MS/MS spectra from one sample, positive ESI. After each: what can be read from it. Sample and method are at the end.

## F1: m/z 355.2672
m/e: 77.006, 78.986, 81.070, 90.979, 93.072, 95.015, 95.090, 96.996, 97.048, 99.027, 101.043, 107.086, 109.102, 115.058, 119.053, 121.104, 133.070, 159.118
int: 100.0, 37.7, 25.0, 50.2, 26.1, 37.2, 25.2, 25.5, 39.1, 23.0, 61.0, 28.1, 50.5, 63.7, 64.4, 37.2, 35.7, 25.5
Low-mass fragments fit 107.086 C8H11+, 81.070 C6H9+. Ranked ion formulas (unconfirmed): C21H39O2S+ (37% of fragment height). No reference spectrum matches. RT = 6.5 min

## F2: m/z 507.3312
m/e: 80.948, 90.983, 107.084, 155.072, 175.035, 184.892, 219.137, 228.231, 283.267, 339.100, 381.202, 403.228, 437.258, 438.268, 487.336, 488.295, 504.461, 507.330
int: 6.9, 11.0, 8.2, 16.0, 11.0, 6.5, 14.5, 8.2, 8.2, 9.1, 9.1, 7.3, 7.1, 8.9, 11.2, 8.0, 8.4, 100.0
Best ion formula, uncertain: C29H47O7+. This scan alone may not settle the call. RT = 6.6 min

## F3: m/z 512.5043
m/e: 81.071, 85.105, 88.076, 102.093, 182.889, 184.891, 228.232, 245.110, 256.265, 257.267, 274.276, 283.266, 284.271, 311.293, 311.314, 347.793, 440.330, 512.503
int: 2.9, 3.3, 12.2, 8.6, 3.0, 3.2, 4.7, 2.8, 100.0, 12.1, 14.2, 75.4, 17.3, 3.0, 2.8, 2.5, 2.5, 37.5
Composition C32H66NO3+; not identified further. This scan alone may not settle the call. RT = 6.8 min

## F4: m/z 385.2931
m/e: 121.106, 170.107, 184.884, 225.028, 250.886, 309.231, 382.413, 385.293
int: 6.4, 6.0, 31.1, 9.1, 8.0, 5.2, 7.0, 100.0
Reads as siloxane background ion. This scan alone may not settle the call. Confidence 0.92. RT = 6.8 min

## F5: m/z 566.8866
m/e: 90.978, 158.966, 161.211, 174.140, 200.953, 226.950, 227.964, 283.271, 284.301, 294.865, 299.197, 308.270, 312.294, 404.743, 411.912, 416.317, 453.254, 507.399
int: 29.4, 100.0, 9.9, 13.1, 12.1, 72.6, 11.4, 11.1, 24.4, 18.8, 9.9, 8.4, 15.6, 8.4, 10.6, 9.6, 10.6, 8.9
Reads as inorganic or metal-containing ion. This scan alone may not settle the call. Confidence 0.78. RT = 6.8 min

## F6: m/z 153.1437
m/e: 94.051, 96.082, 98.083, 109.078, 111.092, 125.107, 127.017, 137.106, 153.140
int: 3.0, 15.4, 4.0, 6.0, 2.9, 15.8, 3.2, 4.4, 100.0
Formula: undetermined. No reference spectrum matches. RT = 6.8 min

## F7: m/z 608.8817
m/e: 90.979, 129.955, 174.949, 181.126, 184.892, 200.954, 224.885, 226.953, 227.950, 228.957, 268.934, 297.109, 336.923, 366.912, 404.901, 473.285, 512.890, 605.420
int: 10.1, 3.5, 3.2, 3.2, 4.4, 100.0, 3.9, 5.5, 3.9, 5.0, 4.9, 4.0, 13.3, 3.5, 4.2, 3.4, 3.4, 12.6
Reads as inorganic or metal-containing ion. Confidence 0.80. RT = 6.8 min

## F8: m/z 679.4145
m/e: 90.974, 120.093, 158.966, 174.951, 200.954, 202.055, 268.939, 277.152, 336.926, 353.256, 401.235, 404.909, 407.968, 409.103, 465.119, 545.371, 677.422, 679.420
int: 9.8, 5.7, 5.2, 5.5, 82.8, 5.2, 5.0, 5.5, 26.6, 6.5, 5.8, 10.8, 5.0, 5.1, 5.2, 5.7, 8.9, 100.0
Best ion formula, uncertain: C39H60NaO8+. Another ion of the same compound would help confirm this. Much of the strong signal is not assigned to this ion. RT = 6.9 min

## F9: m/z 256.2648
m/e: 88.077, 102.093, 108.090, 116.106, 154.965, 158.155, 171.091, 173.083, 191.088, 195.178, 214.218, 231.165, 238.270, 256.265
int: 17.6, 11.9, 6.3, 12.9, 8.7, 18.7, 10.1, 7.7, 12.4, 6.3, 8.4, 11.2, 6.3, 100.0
Composition C16H34NO+; not identified further. This scan alone may not settle the call. RT = 6.9 min

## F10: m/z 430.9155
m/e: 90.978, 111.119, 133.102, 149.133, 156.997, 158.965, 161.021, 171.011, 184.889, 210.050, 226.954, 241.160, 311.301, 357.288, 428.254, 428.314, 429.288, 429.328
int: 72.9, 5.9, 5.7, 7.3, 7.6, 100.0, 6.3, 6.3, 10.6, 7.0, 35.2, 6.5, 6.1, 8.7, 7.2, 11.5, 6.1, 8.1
Reads as inorganic or metal-containing ion. Confidence 0.80. RT = 6.9 min

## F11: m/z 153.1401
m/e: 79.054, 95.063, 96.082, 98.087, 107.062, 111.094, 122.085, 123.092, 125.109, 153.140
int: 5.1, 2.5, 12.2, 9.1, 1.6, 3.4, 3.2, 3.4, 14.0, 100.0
Precursor loses C2H4 to 125.109. Low-mass fragments fit 123.092 C7H11N2+, 79.054 C6H7+. Formula: undetermined. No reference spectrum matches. RT = 6.9 min

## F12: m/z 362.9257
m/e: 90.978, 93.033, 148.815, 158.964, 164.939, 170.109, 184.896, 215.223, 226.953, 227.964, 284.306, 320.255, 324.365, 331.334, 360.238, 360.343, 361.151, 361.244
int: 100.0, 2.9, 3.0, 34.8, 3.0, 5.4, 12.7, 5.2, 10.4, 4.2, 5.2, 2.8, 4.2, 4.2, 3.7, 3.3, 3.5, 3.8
Reads as inorganic or metal-containing ion. Confidence 0.80. RT = 7.0 min

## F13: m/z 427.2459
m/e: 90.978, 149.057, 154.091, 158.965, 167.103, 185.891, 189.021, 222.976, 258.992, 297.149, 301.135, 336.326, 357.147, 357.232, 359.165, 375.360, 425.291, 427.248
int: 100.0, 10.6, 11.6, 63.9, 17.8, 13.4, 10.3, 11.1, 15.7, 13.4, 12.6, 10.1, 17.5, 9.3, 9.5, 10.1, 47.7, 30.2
Best ion formula, uncertain: C24H36NaO5+. This scan alone may not settle the call. RT = 7.0 min

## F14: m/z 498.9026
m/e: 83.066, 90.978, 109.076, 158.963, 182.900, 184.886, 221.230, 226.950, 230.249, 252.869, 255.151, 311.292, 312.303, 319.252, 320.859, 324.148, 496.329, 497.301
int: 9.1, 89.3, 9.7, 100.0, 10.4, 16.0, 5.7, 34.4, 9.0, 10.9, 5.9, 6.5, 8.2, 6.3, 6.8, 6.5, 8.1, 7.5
Reads as inorganic or metal-containing ion. Confidence 0.80. RT = 7.0 min

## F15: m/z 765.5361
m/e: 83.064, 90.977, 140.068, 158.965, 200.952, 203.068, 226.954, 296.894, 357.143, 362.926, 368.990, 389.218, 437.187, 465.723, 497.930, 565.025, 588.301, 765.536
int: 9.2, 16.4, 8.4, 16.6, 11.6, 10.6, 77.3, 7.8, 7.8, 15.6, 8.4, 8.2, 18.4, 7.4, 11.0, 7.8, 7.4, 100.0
Best ion formula, uncertain: C39H78N2O10P+. This scan alone may not settle the call. Much of the strong signal is not assigned to this ion. RT = 7.0 min

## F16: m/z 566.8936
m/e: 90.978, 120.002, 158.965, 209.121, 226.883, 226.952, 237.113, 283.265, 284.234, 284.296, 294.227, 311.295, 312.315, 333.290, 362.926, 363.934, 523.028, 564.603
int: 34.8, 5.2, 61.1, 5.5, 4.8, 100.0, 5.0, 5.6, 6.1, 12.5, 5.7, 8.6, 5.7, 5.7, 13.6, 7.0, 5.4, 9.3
Reads as inorganic or metal-containing ion. Confidence 0.80. RT = 7.0 min

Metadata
Sample origin: Cutibacterium acnes
MS platform: maXis
This injection: material: bacterial culture; strain: Propionibacterium acnes HL027PA2; medium: reinforced clostridial medium with bile salts; time: 72 h anaerobic incubation; extract: methanol; method: polar C18 reverse phase, positive ESI, maXis Q-ToF
Study: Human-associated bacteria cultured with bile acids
